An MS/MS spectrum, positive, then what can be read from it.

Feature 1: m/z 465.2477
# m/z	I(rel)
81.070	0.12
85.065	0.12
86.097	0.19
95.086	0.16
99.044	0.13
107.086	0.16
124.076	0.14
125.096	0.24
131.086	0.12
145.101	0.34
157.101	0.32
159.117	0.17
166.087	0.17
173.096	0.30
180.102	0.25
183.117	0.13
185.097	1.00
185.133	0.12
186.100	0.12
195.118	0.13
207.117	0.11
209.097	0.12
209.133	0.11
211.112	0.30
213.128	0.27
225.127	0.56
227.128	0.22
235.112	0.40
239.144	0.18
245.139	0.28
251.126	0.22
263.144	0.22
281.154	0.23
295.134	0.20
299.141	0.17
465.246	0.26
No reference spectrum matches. No formula scored well. By mass alone: 159.117 C12H15+, 157.101 C12H13+, 145.101 C11H13+, 131.086 C10H11+, 125.096 C8H13O+, 124.076 C7H10NO+, 107.086 C8H11+, 99.044 C5H7O2+, 95.086 C7H11+, 86.097 C5H12N+, 85.065 C5H9O+, 81.070 C6H9+. Possible markers: 86.097 (leucine or isoleucine immonium). tR 3.5 min.

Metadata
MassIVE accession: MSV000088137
